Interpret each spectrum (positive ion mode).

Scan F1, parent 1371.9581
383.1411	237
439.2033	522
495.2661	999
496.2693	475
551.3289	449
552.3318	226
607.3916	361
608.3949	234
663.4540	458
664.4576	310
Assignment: No annotation. Eluted at 5.9 min.

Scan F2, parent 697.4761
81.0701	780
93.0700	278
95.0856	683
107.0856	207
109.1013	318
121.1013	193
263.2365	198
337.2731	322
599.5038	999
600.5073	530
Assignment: A weak lead: PA 36:4, C39H69O8P, [M+H]+. Eluted at 5.9 min.
Fragment ions: 81.0701: C6H9+ | 93.0700: C7H9+ | 95.0856: C7H11+ | 107.0856: C8H11+ | 109.1013: C8H13+ | 121.1013: C9H13+ | 263.2365: C18H31O+ | 337.2731: C21H37O3+ | 599.5038: C39H67O4+

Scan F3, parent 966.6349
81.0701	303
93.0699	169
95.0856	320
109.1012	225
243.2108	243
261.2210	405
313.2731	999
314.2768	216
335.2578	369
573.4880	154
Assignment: Fragments with one fitting formula: 109.1012 C8H13+, 95.0856 C7H11+, 93.0699 C7H9+, 81.0701 C6H9+. Eluted at 5.9 min.

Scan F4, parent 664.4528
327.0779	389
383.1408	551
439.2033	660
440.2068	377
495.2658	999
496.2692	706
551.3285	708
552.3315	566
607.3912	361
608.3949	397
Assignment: Tentatively Tris(2,4-di-tert-butylphenyl)phosphate, CC(C)(C)c1ccc(OP(=O)(Oc2ccc(C(C)(C)C)cc2C(C)(C)C)Oc2ccc(C(C)(C)C)cc2C(C)(C)C)c(C(C)(C)C)c1 or a related isomer (C42H63O4P, [M+H]+). The selected precursor is its M+1 isotope peak. Eluted at 6.0 min.

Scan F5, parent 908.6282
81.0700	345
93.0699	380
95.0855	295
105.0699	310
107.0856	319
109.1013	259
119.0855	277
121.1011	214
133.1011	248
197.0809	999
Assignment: Fragments with one fitting formula: 133.1011 C10H13+, 121.1011 C9H13+, 119.0855 C9H11+, 109.1013 C8H13+, 107.0856 C8H11+, 105.0699 C8H9+, 95.0855 C7H11+, 93.0699 C7H9+, 81.0700 C6H9+. Eluted at 6.0 min.

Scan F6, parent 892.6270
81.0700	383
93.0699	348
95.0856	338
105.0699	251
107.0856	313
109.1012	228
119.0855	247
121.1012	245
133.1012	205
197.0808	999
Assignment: Fragments with one fitting formula: 133.1012 C10H13+, 121.1012 C9H13+, 119.0855 C9H11+, 109.1012 C8H13+, 107.0856 C8H11+, 105.0699 C8H9+, 95.0856 C7H11+, 93.0699 C7H9+, 81.0700 C6H9+. Eluted at 6.1 min.

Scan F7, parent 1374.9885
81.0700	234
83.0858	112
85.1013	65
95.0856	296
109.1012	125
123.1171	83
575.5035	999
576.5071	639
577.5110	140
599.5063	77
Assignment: Fragments with one fitting formula: 123.1171 C9H15+, 109.1012 C8H13+, 95.0856 C7H11+, 85.1013 C6H13+, 83.0858 C6H11+, 81.0700 C6H9+. Eluted at 6.1 min.

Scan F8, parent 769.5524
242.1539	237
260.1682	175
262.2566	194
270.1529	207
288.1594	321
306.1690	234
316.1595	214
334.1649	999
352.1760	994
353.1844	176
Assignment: Unknown. Eluted at 6.1 min.

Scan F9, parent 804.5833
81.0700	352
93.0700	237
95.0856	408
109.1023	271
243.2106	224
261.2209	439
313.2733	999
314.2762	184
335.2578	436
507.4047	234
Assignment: Fragments with one fitting formula: 95.0856 C7H11+, 93.0700 C7H9+, 81.0700 C6H9+. Eluted at 6.1 min.

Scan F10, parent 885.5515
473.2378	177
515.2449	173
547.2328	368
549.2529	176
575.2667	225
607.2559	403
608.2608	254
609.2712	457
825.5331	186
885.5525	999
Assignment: Ion formula probably C55H73N4O6+. Likely class: Tetrapyrroles and derivatives. Eluted at 6.2 min.
Fragment ions: 473.2378: C24H33N4O6+ | 547.2328: C33H31N4O4+ | 549.2529: C33H33N4O4+ | 575.2667: C35H35N4O4+ | 607.2559: C35H35N4O6+ | 608.2608: C35H36N4O6+• | 609.2712: C35H37N4O6+ | 825.5331: C53H69N4O4+ | 885.5525: precursor

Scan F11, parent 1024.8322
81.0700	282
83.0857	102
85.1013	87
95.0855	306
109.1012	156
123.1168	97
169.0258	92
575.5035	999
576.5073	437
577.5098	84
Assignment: Fragments with one fitting formula: 123.1168 C9H15+, 109.1012 C8H13+, 95.0855 C7H11+, 85.1013 C6H13+, 83.0857 C6H11+, 81.0700 C6H9+. Eluted at 6.2 min.

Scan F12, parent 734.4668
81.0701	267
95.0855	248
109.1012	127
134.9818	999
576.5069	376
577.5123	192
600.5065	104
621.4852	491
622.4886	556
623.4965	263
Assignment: Fragments with one fitting formula: 109.1012 C8H13+, 95.0855 C7H11+, 81.0701 C6H9+. Eluted at 6.2 min.

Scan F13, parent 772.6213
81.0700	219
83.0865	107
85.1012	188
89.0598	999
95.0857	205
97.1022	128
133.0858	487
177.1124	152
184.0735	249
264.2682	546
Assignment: Fragments with one fitting formula: 97.1022 C7H13+, 95.0857 C7H11+, 89.0598 C4H9O2+, 85.1012 C6H13+, 83.0865 C6H11+, 81.0700 C6H9+. Often a marker: 89.0598 (polyethylene glycol unit); isomers are possible. Eluted at 6.2 min.

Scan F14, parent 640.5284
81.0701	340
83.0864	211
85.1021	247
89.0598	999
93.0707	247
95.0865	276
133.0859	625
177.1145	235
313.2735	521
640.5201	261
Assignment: Fragments with one fitting formula: 95.0865 C7H11+, 93.0707 C7H9+, 89.0598 C4H9O2+, 85.1021 C6H13+, 83.0864 C6H11+, 81.0701 C6H9+. Often a marker: 89.0598 (polyethylene glycol unit); isomers are possible. Eluted at 6.3 min.

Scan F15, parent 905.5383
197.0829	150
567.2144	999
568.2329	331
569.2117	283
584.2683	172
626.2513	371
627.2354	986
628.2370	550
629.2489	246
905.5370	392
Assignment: No confident match or formula. Eluted at 6.3 min.

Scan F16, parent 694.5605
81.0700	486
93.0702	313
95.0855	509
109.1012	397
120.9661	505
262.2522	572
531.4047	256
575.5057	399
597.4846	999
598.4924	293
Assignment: Fragments with one fitting formula: 109.1012 C8H13+, 95.0855 C7H11+, 93.0702 C7H9+, 81.0700 C6H9+. Eluted at 6.3 min.

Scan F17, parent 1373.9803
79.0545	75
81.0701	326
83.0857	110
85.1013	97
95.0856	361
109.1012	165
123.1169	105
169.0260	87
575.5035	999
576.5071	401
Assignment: Ion formula probably C76H143O16P2+. Much of the strong signal is not assigned to this ion. Eluted at 6.3 min.

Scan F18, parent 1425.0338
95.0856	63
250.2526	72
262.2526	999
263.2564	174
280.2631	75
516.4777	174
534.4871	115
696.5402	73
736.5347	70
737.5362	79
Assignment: Fragments with one fitting formula: 95.0856 C7H11+. Eluted at 6.3 min.

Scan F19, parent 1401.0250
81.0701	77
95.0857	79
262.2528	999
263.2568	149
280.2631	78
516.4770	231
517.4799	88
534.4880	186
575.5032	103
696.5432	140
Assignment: Fragments with one fitting formula: 95.0857 C7H11+, 81.0701 C6H9+. Eluted at 6.4 min.

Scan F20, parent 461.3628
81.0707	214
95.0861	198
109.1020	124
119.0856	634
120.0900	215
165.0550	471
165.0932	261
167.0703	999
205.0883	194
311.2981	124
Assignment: Ion formula probably C29H49O4+. Eluted at 6.4 min.
Fragment ions: 81.0707: C6H9+ | 95.0861: C7H11+ | 109.1020: C8H13+ | 119.0856: C9H11+ | 165.0550: C9H9O3+ | 167.0703: C9H11O3+
Ranked candidates for C29H48O4 [M+H]+: COC1=C(OC)C(=O)C(CC=C(C)CCCC(C)CCCC(C)CCCC(C)C)=C(C)C1=O (0.18) | other (0.82)

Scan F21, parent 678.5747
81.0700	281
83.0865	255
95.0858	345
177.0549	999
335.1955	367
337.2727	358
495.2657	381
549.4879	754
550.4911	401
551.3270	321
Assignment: Fragments with one fitting formula: 95.0858 C7H11+, 83.0865 C6H11+, 81.0700 C6H9+. Eluted at 6.4 min.

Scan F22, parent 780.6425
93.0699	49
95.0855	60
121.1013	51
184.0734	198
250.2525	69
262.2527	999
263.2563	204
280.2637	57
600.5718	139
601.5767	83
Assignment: Fragments with one fitting formula: 121.1013 C9H13+, 95.0855 C7H11+. Eluted at 6.5 min.

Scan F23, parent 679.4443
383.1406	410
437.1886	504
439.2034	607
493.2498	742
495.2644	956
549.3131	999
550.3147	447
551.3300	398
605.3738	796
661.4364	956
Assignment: Neutral losses: H2O to 661.4364. Formula candidates: C44H59N2O4+ 0.23. Eluted at 6.5 min.

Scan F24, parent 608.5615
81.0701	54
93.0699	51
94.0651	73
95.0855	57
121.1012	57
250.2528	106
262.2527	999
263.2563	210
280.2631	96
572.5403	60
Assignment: A weak lead: Cer 38:2;O3, C38H73NO4, [M+H]+. Eluted at 6.6 min.
Fragment ions: 81.0701: C6H9+ | 93.0699: C7H9+ | 94.0651: C6H8N+ | 95.0855: C7H11+ | 121.1012: C9H13+ | 250.2528: C17H32N+ | 262.2527: C18H32N+ | 280.2631: C18H34NO+ | 572.5403: C38H70NO2+

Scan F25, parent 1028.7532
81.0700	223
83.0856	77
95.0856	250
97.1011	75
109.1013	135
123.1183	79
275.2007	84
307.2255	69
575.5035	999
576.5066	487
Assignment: Fragments with one fitting formula: 109.1013 C8H13+, 97.1011 C7H13+, 95.0856 C7H11+, 83.0856 C6H11+, 81.0700 C6H9+. Eluted at 6.6 min.

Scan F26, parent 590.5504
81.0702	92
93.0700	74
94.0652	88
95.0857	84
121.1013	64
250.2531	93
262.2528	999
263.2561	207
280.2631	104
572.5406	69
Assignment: A weak lead: Cer 38:3;O2, C38H71NO3, [M+H]+. Eluted at 6.6 min.
Fragment ions: 81.0702: C6H9+ | 93.0700: C7H9+ | 94.0652: C6H8N+ | 95.0857: C7H11+ | 121.1013: C9H13+ | 250.2531: C17H32N+ | 262.2528: C18H32N+ | 280.2631: C18H34NO+ | 572.5406: C38H70NO2+

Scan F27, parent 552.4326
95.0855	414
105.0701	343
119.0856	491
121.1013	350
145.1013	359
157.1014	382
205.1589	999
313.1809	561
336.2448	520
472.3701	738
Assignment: Fragments with one fitting formula: 157.1014 C12H13+, 145.1013 C11H13+, 121.1013 C9H13+, 119.0856 C9H11+, 105.0701 C8H9+, 95.0855 C7H11+. Eluted at 6.6 min.

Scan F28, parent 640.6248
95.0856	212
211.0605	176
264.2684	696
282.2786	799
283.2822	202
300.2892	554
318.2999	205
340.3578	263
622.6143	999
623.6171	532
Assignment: Probably Cer 40:0;O3, C40H81NO4, as [M+H]+. Eluted at 6.7 min.
Fragment ions: 95.0856: C7H11+ | 264.2684: C18H34N+ | 282.2786: C18H36NO+ | 300.2892: C18H38NO2+ | 318.2999: C18H40NO3+ | 340.3578: C22H46NO+ | 622.6143: C40H80NO3+

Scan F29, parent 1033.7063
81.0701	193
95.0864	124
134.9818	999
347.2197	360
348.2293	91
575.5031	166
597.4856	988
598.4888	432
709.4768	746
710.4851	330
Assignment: Fragments with one fitting formula: 95.0864 C7H11+, 81.0701 C6H9+. Eluted at 6.7 min.

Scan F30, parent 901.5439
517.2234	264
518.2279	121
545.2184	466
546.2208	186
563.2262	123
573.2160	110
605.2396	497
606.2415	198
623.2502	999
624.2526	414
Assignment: Ion C55H73N4O7+, likely [M+H]+ of C55H72N4O7; structure open. Eluted at 6.7 min.
Fragment ions: 545.2184: C33H29N4O4+ | 563.2262: C33H31N4O5+ | 573.2160: C34H29N4O5+ | 605.2396: C35H33N4O6+ | 623.2502: C35H35N4O7+
Ranked candidates for C55H72N4O7 [M+H]+: C=Cc1c(C)c2cc3nc(c4c5[nH]c(cc6nc(cc1[nH]2)C(C=O)=C6CC)c(C)c5C(=O)C4(O)C(=O)OC)C(CCC(=O)OCC=C(C)CCCC(C)CCCC(C)CCCC(C)C)C3C (0.25) | other (0.75)

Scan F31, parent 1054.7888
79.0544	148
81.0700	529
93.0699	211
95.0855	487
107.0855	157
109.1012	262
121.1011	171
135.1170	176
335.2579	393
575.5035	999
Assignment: Fragments with one fitting formula: 135.1170 C10H15+, 121.1011 C9H13+, 109.1012 C8H13+, 107.0855 C8H11+, 95.0855 C7H11+, 93.0699 C7H9+, 81.0700 C6H9+, 79.0544 C6H7+. Eluted at 6.7 min.

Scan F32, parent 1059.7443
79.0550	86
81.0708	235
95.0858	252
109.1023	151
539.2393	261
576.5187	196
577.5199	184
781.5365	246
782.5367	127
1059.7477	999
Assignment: Fragments with one fitting formula: 109.1023 C8H13+, 95.0858 C7H11+, 81.0708 C6H9+, 79.0550 C6H7+. Eluted at 6.7 min.

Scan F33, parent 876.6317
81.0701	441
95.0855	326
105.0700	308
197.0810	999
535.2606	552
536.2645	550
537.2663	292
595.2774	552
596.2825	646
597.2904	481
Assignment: Fragments with one fitting formula: 105.0700 C8H9+, 95.0855 C7H11+, 81.0701 C6H9+. Eluted at 6.7 min.

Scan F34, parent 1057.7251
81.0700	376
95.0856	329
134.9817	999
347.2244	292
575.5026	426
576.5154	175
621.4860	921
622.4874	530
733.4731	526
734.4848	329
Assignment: Fragments with one fitting formula: 95.0856 C7H11+, 81.0700 C6H9+. Eluted at 6.9 min.

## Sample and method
Organism or sample type: Zea mays
Acquired on: Q-Exactive
Preparation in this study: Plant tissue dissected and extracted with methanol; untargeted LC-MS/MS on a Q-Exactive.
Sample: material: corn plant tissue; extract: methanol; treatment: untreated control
Project: Corn-Bacillus Interaction V
